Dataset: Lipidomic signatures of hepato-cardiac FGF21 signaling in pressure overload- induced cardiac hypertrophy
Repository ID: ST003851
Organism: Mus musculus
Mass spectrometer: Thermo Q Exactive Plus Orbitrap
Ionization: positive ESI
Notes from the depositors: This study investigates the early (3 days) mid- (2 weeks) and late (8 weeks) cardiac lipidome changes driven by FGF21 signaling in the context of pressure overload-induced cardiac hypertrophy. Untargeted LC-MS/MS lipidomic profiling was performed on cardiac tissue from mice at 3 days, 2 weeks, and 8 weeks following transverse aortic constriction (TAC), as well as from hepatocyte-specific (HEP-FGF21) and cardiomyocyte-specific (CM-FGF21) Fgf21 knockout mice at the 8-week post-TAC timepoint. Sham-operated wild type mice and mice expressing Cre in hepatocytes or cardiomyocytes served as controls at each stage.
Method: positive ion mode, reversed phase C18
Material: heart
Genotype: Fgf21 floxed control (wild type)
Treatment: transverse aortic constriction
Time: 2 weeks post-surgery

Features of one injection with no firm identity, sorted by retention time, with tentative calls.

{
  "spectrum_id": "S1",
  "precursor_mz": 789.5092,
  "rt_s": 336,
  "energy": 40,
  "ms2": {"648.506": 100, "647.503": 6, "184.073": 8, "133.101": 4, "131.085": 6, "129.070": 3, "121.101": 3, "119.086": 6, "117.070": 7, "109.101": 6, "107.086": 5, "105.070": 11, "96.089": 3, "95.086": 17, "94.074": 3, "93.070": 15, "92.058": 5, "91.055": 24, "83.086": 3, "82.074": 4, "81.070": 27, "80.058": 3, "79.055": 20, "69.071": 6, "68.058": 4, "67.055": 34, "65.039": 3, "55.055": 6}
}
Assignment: By mass alone: 131.085 C10H11+, 119.086 C9H11+, 117.070 C9H9+, 109.101 C8H13+, 107.086 C8H11+, 105.070 C8H9+, 95.086 C7H11+, 93.070 C7H9+, 91.055 C7H7+, 81.070 C6H9+, 79.055 C6H7+, 69.071 C5H9+, 67.055 C5H7+, 55.055 C4H7+. Formula: undetermined. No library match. The spectrum may be mixed.

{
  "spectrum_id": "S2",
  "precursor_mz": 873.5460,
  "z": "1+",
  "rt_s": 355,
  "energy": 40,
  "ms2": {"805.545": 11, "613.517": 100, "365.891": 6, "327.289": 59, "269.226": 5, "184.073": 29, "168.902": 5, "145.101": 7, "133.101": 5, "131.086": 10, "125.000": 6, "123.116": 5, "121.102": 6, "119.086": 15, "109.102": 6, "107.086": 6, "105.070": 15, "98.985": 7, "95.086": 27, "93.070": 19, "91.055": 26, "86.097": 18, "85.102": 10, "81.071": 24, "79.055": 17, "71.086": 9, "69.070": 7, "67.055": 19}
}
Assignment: By mass alone: 133.101 C10H13+, 131.086 C10H11+, 121.102 C9H13+, 119.086 C9H11+, 109.102 C8H13+, 107.086 C8H11+, 105.070 C8H9+, 95.086 C7H11+, 93.070 C7H9+, 91.055 C7H7+, 86.097 C5H12N+, 85.102 C6H13+, 81.071 C6H9+, 79.055 C6H7+, 71.086 C5H11+, 69.070 C5H9+, 67.055 C5H7+. Formula: undetermined. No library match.

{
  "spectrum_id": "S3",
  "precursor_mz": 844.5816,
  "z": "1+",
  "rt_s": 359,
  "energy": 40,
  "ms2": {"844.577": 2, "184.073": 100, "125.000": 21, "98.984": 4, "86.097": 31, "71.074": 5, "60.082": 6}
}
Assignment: Best ion formula, uncertain: C49H83NO8P+. Class: Glycerophospholipids. (p = 0.83).
Peak formulas, by exact mass: 125.000 C2H6O4P+; 98.984 H4O4P+; 86.097 C5H12N+; 60.082 C3H10N+

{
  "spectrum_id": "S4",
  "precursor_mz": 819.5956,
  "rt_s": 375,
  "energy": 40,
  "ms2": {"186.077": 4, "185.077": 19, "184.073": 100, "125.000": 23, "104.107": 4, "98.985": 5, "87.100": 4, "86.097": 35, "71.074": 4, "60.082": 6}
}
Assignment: By mass alone: 86.097 C5H12N+, 60.082 C3H10N+. Formula: undetermined. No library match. The spectrum may be mixed.

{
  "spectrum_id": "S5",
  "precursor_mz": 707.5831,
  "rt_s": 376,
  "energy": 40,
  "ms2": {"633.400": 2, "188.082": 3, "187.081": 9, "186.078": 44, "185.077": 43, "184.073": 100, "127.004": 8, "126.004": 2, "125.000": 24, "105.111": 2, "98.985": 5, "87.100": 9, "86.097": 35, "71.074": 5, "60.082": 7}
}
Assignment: By mass alone: 127.004 C5H3O4+, 86.097 C5H12N+, 60.082 C3H10N+. Formula: undetermined. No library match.

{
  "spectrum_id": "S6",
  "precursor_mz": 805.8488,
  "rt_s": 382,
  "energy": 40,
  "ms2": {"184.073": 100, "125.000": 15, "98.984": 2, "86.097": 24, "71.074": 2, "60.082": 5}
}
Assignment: By mass alone: 86.097 C5H12N+, 60.082 C3H10N+. Formula: undetermined. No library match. The spectrum may be mixed.

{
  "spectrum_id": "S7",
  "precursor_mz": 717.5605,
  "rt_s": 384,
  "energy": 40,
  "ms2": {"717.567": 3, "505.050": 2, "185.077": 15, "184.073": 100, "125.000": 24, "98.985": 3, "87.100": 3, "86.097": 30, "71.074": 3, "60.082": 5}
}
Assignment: By mass alone: 86.097 C5H12N+, 60.082 C3H10N+. Formula: undetermined. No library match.

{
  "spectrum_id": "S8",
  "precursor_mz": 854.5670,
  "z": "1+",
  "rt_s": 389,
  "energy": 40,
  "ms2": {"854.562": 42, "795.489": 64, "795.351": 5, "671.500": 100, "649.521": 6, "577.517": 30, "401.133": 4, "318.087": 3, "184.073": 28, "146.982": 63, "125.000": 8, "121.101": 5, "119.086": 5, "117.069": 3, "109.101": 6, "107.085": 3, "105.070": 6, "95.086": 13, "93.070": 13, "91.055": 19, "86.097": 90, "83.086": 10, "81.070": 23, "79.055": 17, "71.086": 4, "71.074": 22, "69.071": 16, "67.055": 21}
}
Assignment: Likely formula C48H82NO8P ([M+Na]+, ion C48H82NNaO8P+). Class: Glycerophospholipids. A better scan would help confirm this. (p = 0.87).
Peak formulas, by exact mass: 854.562 C48H82NNaO8P+ (precursor); 577.517 C35H70NaO4+; 146.982 C2H5NaO4P+; 121.101 C9H13+; 119.086 C9H11+; 109.101 C8H13+; 105.070 C8H9+; 95.086 C7H11+; 93.070 C7H9+; 91.055 C7H7+; 86.097 C5H12N+; 83.086 C6H11+; 81.070 C6H9+; 79.055 C6H7+; 71.086 C5H11+; 69.071 C5H9+; 67.055 C5H7+

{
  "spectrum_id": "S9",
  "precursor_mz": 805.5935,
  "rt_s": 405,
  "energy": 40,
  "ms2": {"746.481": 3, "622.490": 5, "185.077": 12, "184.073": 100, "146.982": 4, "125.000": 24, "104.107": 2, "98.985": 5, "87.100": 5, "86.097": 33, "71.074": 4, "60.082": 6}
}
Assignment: Best ion formula, uncertain: C47H83NO7P+.

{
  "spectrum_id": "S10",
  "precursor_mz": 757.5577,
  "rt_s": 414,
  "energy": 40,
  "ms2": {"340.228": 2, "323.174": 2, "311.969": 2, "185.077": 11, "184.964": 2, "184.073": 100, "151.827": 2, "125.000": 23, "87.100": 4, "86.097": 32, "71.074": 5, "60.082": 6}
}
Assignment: Lipid PC 34:3 (C42H78NO8P, [M+H]+); chains and positions are not fixed. The selected precursor is its M+1 isotope peak. (p = 0.92)

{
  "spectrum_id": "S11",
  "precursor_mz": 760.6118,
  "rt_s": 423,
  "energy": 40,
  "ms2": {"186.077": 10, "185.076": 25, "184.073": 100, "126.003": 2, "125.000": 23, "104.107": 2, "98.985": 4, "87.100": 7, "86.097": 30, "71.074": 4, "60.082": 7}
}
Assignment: By mass alone: 86.097 C5H12N+, 60.082 C3H10N+. Formula: undetermined. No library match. The spectrum may be mixed.

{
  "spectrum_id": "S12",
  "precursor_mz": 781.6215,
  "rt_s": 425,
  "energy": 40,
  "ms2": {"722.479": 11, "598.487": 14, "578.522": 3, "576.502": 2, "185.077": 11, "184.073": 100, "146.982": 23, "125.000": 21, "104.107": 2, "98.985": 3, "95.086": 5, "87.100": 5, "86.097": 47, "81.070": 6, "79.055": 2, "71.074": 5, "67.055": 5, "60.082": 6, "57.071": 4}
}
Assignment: By mass alone: 86.097 C5H12N+, 81.070 C6H9+, 67.055 C5H7+, 60.082 C3H10N+. Formula: undetermined. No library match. The spectrum may be mixed.

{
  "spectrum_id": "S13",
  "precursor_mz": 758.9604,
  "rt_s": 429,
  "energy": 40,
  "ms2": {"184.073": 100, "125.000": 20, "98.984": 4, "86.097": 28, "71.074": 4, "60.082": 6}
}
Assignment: By mass alone: 86.097 C5H12N+, 60.082 C3H10N+. Formula: undetermined. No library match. The spectrum may be mixed.

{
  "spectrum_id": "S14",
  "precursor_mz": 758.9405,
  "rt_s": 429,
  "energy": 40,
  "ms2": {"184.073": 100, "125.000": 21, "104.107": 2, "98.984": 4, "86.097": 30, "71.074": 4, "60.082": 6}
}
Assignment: By mass alone: 86.097 C5H12N+, 60.082 C3H10N+. Formula: undetermined. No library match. The spectrum may be mixed.

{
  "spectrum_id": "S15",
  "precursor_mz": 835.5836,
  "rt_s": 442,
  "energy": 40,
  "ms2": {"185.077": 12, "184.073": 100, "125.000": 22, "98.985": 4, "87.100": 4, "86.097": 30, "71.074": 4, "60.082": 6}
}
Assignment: By mass alone: 86.097 C5H12N+, 60.082 C3H10N+. Formula: undetermined. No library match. The spectrum may be mixed.

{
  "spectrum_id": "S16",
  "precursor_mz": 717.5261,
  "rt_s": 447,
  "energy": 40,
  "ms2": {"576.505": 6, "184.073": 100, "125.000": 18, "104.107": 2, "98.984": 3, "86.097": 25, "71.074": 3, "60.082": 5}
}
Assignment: Ion formula C39H75NO8P+; adduct and structure open. Class: Glycerophospholipids. The selected precursor is its M+1 isotope peak. (p = 0.96) The spectrum may be mixed.

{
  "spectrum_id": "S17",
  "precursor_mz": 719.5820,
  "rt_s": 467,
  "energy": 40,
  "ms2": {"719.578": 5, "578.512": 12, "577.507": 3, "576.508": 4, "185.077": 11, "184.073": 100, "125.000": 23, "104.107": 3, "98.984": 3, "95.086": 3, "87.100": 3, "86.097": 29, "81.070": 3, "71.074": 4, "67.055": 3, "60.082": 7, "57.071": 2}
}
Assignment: Probably PC O-32:1, C40H80NO7P, as [M+H]+. The selected precursor is its M+1 isotope peak. (p = 0.77)

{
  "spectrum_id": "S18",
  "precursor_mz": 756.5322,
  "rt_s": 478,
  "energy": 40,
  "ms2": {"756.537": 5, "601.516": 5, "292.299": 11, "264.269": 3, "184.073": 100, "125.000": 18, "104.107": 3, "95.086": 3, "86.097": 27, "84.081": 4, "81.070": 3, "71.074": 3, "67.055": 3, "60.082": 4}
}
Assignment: Best ion formula, uncertain: C40H80KNO7P+. Another ion of the same compound would help confirm this. (p = 0.52).
Peak formulas, by exact mass: 756.537 C40H80KNO7P+ (precursor); 292.299 C20H38N+; 86.097 C5H12N+; 60.082 C3H10N+

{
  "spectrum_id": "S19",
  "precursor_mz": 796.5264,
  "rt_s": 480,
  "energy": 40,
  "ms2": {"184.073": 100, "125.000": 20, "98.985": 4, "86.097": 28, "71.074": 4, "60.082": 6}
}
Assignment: Best ion formula, uncertain: C45H76NNaO7P+. Class: Glycerophospholipids. Another ion of the same compound would help confirm this. (p = 0.86) The spectrum may be mixed.
Peak formulas, by exact mass: 86.097 C5H12N+; 60.082 C3H10N+
